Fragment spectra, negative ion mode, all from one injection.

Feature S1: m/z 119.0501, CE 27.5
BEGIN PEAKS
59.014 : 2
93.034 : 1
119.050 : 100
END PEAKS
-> Likely formula C8H8O ([M-H]-, ion C8H7O-).

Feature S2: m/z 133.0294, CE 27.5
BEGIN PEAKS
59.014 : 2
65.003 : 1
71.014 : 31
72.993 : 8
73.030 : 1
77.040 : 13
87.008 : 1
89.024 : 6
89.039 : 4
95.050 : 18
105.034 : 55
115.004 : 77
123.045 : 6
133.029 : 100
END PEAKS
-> Likely formula C8H6O2 ([M-H]-, ion C8H5O2-).

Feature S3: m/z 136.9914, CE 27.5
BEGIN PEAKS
73.983 : 1
74.991 : 100 "C2H3OS- (CH2O3 lost)"
93.034 : 10
136.991 : 5 "precursor"
END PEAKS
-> Likely formula C3H6O4S ([M-H]-, ion C3H5O4S-). Confidence 0.80.

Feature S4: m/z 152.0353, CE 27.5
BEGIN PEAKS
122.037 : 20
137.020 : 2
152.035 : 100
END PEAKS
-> Likely formula C7H7NO3 ([M-H]-, ion C7H6NO3-).

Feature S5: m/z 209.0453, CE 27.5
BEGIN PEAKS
120.022 : 4
121.029 : 100 "C7H5O2- (C3H4O3 lost)"
136.016 : 1
194.022 : 2
209.045 : 15 "precursor"
END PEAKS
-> [M-H]- of C10H10O5; best candidate, uncertain: 4-[(2-hydroxyethoxy)carbonyl]benzoic acid, O=C(O)c1ccc(C(=O)OCCO)cc1. Class: Benzene and substituted derivatives. Confidence 0.51.
Possible structures for C10H10O5 [M-H]- (probability): 4-[(2-hydroxyethoxy)carbonyl]benzoic acid, O=C(O)c1ccc(C(=O)OCCO)cc1 51%; something else 49%

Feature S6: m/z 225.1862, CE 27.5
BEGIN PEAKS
59.014 : 4 "C2H3O2- (C12H22 lost)"
74.042 : 1
81.045 : 1
97.891 : 1
100.000 : 1
207.174 : 1
225.186 : 100 "precursor"
END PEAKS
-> Likely formula C14H26O2 ([M-H]-, ion C14H25O2-). Confidence 0.88.

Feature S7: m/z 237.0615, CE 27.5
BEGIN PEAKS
57.034 : 2
59.014 : 1
72.993 : 2
85.029 : 5 "C4H5O2- (C4H8O6 lost)"
87.009 : 100 "C3H3O3- (C5H10O5 lost)"
129.019 : 17 "C5H5O4- (C3H8O4 lost)"
147.030 : 2
237.061 : 9 "precursor"
END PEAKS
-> [M-H]- of C8H14O8; best candidate, uncertain: O=C(O)C(=O)CC(O)C(O)C(O)C(O)CO. Confidence 0.52.
Possible structures for C8H14O8 [M-H]- (probability): O=C(O)C(=O)CC(O)C(O)C(O)C(O)CO 52%; 3-Deoxy-manno-oct-2-ulosonic acid, O=C(O)C1(O)CC(O)C(O)C(C(O)CO)O1 26%; something else 22%

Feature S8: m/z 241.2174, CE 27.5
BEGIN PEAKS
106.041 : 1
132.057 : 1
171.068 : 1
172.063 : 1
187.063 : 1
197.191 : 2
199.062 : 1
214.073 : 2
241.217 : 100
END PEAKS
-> Ion formula probably C15H29O2-.

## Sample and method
Study organism: Oryza sativa
MS platform: Q Exactive
Project: Reference metabolome of Oryza sativa, several tissues, redundant spectra removed
